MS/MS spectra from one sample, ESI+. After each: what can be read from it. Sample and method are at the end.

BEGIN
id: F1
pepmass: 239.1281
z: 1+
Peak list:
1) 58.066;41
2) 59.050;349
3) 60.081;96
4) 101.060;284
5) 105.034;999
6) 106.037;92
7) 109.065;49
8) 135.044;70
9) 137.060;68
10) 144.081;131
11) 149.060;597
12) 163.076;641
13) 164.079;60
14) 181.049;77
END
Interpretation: C13H19O4+; most likely C13H18O4 as [M+H]+. No structure assigned. (p = 0.70). RT = 1.1 min.
Fragment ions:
- 59.050 C3H7O+
- 101.060 C5H9O2+
- 105.034 C7H5O+
- 109.065 C7H9O+
- 135.044 C8H7O2+
- 137.060 C8H9O2+
- 149.060 C9H9O2+
- 163.076 C10H11O2+
- 181.049 C9H9O4+

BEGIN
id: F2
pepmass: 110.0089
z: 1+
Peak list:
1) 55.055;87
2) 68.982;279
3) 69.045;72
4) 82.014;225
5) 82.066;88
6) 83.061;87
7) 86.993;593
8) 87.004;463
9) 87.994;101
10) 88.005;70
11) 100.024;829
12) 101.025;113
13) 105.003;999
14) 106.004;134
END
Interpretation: Probably not a sample metabolite as such: magnesium adduct ion, MgC3H4NO2+. (p = 0.96). RT = 1.2 min

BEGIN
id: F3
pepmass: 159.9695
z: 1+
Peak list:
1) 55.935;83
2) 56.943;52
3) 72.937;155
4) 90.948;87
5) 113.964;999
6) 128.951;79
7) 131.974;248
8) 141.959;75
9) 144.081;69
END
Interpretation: Reads as inorganic or metal-containing ion. (p = 0.80). RT = 0.9 min

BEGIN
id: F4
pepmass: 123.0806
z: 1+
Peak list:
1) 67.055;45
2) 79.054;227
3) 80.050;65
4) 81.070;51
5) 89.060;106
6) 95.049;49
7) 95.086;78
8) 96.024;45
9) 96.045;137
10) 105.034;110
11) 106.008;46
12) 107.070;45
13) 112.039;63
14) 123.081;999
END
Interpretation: The ion is C8H11O+. May be an in-source fragment. RT = 1.1 min

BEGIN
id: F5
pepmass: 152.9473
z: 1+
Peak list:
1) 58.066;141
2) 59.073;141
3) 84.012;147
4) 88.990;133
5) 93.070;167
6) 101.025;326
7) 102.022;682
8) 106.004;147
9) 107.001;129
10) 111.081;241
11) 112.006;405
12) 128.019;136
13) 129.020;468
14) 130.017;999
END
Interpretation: No formula scored well. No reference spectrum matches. RT = 1.0 min

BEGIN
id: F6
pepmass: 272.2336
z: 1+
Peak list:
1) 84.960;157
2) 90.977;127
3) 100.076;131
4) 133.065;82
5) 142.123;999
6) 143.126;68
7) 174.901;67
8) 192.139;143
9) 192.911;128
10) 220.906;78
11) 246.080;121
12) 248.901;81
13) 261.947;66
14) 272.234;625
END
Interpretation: Tentative composition C14H30N3O2+. This scan alone may not settle the call. (p = 0.72). RT = 1.3 min.
Fragment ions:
- 100.076 C5H10NO+
- 133.065 C9H9O+
- 142.123 C8H16NO+
- 272.234 precursor

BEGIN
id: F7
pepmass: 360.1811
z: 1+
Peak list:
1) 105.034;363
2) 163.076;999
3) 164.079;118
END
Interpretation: [M+NH4]+ of C20H22O5; best candidate, uncertain: Di(propylene glycol) dibenzoate, CC(COCC(C)OC(=O)c1ccccc1)OC(=O)c1ccccc1. (p = 0.63). RT = 1.0 min.
Possible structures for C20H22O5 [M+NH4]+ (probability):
- Di(propylene glycol) dibenzoate, CC(COCC(C)OC(=O)c1ccccc1)OC(=O)c1ccccc1 0.63
- 2-(2-benzoyloxypropoxy)propyl benzoate, CC(COC(=O)c1ccccc1)OCC(C)OC(=O)c1ccccc1 0.14
- 2-(1-benzoyloxypropan-2-yloxy)propyl benzoate, CC(COC(=O)c1ccccc1)OC(C)COC(=O)c1ccccc1 0.06
- 3-(3-benzoyloxypropoxy)propyl benzoate, O=C(OCCCOCCCOC(=O)c1ccccc1)c1ccccc1 0.04
- none of these 0.13
Fragment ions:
- 105.034 C7H5O+
- 163.076 C10H11O2+

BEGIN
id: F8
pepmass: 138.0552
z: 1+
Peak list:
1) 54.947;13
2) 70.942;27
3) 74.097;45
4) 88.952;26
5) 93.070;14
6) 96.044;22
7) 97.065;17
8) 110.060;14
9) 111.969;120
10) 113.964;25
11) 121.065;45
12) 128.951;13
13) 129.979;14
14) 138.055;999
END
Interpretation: The ion is C7H8NO2+. RT = 1.2 min

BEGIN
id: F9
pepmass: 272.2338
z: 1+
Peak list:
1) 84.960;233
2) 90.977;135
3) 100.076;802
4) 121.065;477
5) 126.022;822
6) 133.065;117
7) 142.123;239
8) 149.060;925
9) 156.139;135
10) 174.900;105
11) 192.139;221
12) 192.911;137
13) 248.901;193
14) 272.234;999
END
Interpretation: The ion is C14H30N3O2+. This scan alone may not settle the call. (p = 0.96). RT = 1.0 min.
Fragment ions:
- 100.076 C5H10NO+
- 121.065 C8H9O+
- 133.065 C9H9O+
- 142.123 C8H16NO+
- 149.060 C9H9O2+
- 156.139 C9H18NO+
- 272.234 precursor

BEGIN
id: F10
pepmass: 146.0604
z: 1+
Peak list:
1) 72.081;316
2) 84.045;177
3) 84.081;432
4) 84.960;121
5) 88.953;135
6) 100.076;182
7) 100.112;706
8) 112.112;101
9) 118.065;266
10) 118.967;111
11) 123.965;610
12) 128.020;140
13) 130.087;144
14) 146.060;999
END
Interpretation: The ion is C9H8NO+. This scan alone may not settle the call. Some main peaks are unassigned, so the spectrum may be mixed. RT = 1.1 min

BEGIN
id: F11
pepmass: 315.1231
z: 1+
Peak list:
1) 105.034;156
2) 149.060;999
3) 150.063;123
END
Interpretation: Likely Diethylene glycol dibenzoate, O=C(OCCOCCOC(=O)c1ccccc1)c1ccccc1 (C18H18O5, [M+H]+). (p = 0.84). RT = 1.1 min.
Possible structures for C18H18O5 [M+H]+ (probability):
- Diethylene glycol dibenzoate, O=C(OCCOCCOC(=O)c1ccccc1)c1ccccc1 0.84
- none of these 0.16
Fragment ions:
- 105.034 C7H5O+ benzoyl
- 149.060 C9H9O2+ (*CCOC(=O)c1ccccc1)

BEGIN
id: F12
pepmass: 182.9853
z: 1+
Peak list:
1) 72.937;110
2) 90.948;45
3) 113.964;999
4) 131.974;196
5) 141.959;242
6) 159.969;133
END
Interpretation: Reads as inorganic or metal-containing ion. (p = 0.80). RT = 1.0 min

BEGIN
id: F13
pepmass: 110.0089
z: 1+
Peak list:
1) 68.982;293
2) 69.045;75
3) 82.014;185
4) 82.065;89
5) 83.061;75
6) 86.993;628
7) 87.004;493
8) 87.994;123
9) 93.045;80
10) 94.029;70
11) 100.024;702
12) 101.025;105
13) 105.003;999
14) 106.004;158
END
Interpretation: Probably not a sample metabolite as such: magnesium adduct ion, MgC3H4NO2+. (p = 0.96). RT = 0.9 min

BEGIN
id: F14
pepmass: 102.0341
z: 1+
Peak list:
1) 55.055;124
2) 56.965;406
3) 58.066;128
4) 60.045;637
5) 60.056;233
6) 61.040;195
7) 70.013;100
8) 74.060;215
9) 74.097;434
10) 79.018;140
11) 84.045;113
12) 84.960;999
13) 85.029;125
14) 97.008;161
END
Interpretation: No formula scored well. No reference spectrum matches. RT = 1.1 min

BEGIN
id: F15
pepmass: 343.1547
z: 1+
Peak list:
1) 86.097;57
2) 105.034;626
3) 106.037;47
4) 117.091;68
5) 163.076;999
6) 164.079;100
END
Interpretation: [M+H]+ of C20H22O5; a weak lead is Di(propylene glycol) dibenzoate, CC(COCC(C)OC(=O)c1ccccc1)OC(=O)c1ccccc1 or something close to it. This scan alone may not settle the call. (p = 0.60). RT = 1.0 min.
Possible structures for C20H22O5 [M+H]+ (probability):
- Di(propylene glycol) dibenzoate, CC(COCC(C)OC(=O)c1ccccc1)OC(=O)c1ccccc1 0.39
- 2-(2-benzoyloxypropoxy)propyl benzoate, CC(COC(=O)c1ccccc1)OCC(C)OC(=O)c1ccccc1 0.23
- 3-(3-benzoyloxypropoxy)propyl benzoate, O=C(OCCCOCCCOC(=O)c1ccccc1)c1ccccc1 0.09
- 3-(2-benzoyloxypropoxy)propyl benzoate, CC(COCCCOC(=O)c1ccccc1)OC(=O)c1ccccc1 0.03
- none of these 0.26
Fragment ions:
- 105.034 C7H5O+
- 117.091 C6H13O2+
- 163.076 C10H11O2+

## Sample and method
Sample origin: Mus musculus
Instrument: Q Exactive
Study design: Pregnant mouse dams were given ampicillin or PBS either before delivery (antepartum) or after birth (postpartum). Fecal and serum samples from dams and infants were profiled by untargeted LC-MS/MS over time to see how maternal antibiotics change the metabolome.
Method: C18 positive mode DDA Q Exactive
Material: feces
Data set: Maternal Infant Mouse Antibiotics
MassIVE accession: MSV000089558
